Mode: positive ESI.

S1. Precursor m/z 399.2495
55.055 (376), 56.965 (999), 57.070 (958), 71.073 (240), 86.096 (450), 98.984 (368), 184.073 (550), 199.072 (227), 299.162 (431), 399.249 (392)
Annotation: Low-mass fragments fit 86.096 C5H12N+, 57.070 C4H9+, 55.055 C4H7+. Retention time: 776 s.

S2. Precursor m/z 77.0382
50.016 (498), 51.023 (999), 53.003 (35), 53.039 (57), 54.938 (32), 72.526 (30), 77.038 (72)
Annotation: Tentatively Phenol, Oc1ccccc1 (C6H6O, [M+H-H2O]+). Retention time: 779 s.
Assigned peaks: m/z 77.038 precursor; m/z 51.023 C4H3+ (loss of C2H2); m/z 50.016 C4H2+•
Chance of each structure for C6H6O [M+H-H2O]+: Phenol, Oc1ccccc1 0.67; not listed 0.33

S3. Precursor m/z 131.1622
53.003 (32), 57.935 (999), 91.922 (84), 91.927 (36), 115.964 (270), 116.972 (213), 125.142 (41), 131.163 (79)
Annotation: Reads as inorganic or metal-containing ion. Retention time: 777 s.

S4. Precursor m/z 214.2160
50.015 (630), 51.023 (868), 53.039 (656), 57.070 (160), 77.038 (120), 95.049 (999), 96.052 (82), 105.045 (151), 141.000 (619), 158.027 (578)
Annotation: Tentative composition C13H28NO+. Retention time: 777 s.

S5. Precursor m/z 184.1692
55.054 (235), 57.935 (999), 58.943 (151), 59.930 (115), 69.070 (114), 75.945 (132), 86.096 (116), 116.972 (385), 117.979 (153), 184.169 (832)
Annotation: Tentative composition C11H22NO+. Much of the strong signal is not assigned to this ion. Retention time: 779 s.

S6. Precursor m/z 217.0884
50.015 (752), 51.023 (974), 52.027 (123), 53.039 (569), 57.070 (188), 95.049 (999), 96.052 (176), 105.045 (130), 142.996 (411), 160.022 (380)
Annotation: Candidate ion formulas, none certain: C10H17O3S+ (score 0.24, explains 55%). Low-mass fragments fit 95.049 C6H7O+, 57.070 C4H9+, 53.039 C4H5+, 51.023 C4H3+. Retention time: 784 s.

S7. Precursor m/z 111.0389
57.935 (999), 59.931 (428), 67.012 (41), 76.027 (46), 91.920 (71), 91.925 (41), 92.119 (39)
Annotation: Reads as inorganic or metal-containing ion. Retention time: 776 s.

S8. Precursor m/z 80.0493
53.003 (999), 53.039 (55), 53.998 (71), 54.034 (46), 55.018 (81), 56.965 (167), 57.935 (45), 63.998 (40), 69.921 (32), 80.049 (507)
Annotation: Tentative composition C5H6N+. The call may need more than this one scan. Much of the strong signal is not assigned to this ion. Retention time: 783 s.

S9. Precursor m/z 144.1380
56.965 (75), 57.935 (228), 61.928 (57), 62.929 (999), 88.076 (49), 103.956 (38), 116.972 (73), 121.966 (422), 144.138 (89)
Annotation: The ion is C8H18NO+. This scan alone may not settle the call. Much of the strong signal is not assigned to this ion. Retention time: 782 s.

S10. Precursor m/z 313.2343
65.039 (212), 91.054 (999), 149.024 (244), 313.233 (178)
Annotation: Candidate ion formulas, none certain: C16H34NaO4+ (score 0.13, explains 87%). Low-mass fragments fit 91.054 C7H7+, 65.039 C5H5+. Retention time: 781 s.

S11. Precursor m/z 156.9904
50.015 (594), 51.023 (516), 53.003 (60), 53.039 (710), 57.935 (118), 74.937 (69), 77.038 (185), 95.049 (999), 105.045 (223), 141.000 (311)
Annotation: No annotation. Retention time: 778 s.

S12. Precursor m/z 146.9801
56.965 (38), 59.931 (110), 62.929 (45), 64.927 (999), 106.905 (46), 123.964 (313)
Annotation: Reads as inorganic or metal-containing ion. Retention time: 780 s.

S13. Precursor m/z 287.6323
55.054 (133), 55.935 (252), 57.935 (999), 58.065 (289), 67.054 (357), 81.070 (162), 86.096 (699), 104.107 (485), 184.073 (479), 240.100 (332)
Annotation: Low-mass fragments fit 86.096 C5H12N+, 81.070 C6H9+, 67.054 C5H7+, 58.065 C3H8N+, 55.054 C4H7+. Retention time: 779 s.

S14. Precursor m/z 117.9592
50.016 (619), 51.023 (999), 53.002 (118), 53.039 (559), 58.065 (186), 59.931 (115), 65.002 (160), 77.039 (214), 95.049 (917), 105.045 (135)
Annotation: Not annotated. Retention time: 780 s.

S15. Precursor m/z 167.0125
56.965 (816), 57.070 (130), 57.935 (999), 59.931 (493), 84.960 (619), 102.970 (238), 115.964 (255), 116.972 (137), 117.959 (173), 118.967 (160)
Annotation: Reads as inorganic or metal-containing ion. Retention time: 782 s.

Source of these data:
Organism: Homo sapiens
Mass spectrometer: Q Exactive
Sample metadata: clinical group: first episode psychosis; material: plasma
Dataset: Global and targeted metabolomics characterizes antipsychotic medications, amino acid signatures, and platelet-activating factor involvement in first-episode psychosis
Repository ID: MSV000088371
